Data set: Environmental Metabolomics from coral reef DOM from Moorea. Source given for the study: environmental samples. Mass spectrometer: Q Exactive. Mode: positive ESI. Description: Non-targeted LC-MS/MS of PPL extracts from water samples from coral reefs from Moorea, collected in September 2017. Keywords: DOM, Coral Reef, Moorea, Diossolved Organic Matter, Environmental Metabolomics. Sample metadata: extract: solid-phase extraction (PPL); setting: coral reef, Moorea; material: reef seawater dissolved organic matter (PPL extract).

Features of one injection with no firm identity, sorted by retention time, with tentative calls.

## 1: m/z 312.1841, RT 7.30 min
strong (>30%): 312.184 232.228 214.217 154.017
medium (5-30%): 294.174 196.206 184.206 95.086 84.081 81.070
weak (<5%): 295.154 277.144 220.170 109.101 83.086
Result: Small ions: 95.086 C7H11+, 84.081 C5H10N+, 81.070 C6H9+.

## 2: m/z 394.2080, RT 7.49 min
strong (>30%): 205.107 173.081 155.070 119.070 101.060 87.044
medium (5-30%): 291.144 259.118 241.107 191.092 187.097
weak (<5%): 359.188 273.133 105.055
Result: Small ions: 155.070 C8H11O3+, 119.070 C5H11O3+, 101.060 C5H9O2+, 87.044 C4H7O2+.

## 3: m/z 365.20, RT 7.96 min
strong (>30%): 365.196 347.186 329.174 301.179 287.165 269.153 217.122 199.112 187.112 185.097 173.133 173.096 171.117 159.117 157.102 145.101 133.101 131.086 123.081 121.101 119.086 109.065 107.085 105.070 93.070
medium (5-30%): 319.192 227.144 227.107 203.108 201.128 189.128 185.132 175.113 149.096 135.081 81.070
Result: Probably not a sample metabolite as such: calcium adduct ion, CaC16H36NO3Cl+. A better scan would help confirm this. Estimated probability 0.69.

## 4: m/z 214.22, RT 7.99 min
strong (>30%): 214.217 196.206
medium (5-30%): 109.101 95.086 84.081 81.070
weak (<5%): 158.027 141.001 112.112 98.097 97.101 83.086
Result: No confident match or formula.

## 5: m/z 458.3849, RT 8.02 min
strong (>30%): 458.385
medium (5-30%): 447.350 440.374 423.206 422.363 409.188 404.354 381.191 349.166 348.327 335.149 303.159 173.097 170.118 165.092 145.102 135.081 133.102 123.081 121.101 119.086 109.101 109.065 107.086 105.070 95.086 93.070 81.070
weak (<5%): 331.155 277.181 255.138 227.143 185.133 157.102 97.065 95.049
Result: Small ions: 170.118 C9H16NO2+, 165.092 C10H13O2+, 157.102 C12H13+, 145.102 C11H13+, 135.081 C9H11O+, 133.102 C10H13+, 123.081 C8H11O+, 121.101 C9H13+, 119.086 C9H11+, 109.101 C8H13+, 109.065 C7H9O+, 107.086 C8H11+, 105.070 C8H9+, 97.065 C6H9O+, 95.086 C7H11+, 95.049 C6H7O+, 93.070 C7H9+, 81.070 C6H9+.

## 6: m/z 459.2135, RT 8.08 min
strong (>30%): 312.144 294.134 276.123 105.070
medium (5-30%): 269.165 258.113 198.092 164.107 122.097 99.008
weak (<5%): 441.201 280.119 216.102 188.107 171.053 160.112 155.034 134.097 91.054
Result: Small ions: 164.107 C10H14NO+, 122.097 C8H12N+, 105.070 C8H9+, 99.008 C4H3O3+.

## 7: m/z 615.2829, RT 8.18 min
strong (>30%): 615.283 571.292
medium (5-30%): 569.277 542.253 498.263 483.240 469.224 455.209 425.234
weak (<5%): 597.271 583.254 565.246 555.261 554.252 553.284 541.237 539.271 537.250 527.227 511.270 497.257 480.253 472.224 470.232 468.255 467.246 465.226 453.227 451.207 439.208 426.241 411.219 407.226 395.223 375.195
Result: No annotation.

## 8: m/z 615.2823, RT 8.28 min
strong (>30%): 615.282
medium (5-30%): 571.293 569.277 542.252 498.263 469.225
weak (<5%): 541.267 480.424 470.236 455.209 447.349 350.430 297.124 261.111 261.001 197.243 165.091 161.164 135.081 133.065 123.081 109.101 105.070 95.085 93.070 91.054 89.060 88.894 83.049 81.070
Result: Small ions: 135.081 C9H11O+, 123.081 C8H11O+, 109.101 C8H13+, 105.070 C8H9+, 95.085 C7H11+, 93.070 C7H9+, 91.054 C7H7+, 89.060 C4H9O2+, 83.049 C5H7O+, 81.070 C6H9+.

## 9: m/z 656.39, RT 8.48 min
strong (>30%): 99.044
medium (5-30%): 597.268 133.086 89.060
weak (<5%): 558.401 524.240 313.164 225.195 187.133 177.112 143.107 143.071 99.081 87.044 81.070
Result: Small ions: 133.086 C6H13O3+, 99.044 C5H7O2+, 89.060 C4H9O2+.

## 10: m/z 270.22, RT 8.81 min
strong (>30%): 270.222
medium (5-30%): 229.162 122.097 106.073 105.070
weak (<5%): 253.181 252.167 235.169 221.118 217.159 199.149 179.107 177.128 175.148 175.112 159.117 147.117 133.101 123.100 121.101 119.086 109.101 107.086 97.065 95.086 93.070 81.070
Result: Small ions: 133.101 C10H13+, 122.097 C8H12N+, 121.101 C9H13+, 119.086 C9H11+, 105.070 C8H9+.

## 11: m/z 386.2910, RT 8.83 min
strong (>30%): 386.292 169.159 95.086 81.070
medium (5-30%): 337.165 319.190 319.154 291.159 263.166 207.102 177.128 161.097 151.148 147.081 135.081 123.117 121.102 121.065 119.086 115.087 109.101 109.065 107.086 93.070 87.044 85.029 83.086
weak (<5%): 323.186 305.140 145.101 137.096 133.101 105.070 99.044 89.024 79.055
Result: Small ions: 169.159 C11H21O+, 151.148 C11H19+, 145.101 C11H13+, 137.096 C9H13O+, 135.081 C9H11O+, 133.101 C10H13+, 123.117 C9H15+, 121.102 C9H13+, 121.065 C8H9O+, 119.086 C9H11+, 115.087 C5H11N2O+, 109.101 C8H13+, 109.065 C7H9O+, 107.086 C8H11+, 105.070 C8H9+, 99.044 C5H7O2+, 95.086 C7H11+, 93.070 C7H9+, 89.024 C3H5O3+, 87.044 C4H7O2+, 85.029 C4H5O2+, 83.086 C6H11+, 81.070 C6H9+, 79.055 C6H7+.

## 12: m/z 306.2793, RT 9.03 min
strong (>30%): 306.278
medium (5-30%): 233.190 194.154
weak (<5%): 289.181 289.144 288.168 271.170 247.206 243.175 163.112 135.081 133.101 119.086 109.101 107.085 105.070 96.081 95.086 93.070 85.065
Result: Small ions: 163.112 C11H15O+, 135.081 C9H11O+, 133.101 C10H13+, 119.086 C9H11+, 109.101 C8H13+, 107.085 C8H11+, 105.070 C8H9+, 96.081 C6H10N+, 95.086 C7H11+, 93.070 C7H9+, 85.065 C5H9O+.

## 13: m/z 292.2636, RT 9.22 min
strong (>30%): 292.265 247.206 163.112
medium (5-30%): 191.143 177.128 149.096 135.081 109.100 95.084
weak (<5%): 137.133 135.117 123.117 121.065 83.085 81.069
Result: Small ions: 163.112 C11H15O+, 149.096 C10H13O+, 135.081 C9H11O+.

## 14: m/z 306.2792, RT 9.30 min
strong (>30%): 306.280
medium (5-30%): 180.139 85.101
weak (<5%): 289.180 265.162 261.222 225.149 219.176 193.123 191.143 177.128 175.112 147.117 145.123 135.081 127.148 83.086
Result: Small ions: 135.081 C9H11O+, 127.148 C9H19+, 85.101 C6H13+.

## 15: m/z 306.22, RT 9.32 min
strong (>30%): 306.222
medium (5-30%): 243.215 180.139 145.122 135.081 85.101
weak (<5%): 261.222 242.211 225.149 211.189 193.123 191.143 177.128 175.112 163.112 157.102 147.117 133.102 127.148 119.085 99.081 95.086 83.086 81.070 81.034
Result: Small ions: 145.122 C8H17O2+, 127.148 C9H19+, 85.101 C6H13+.
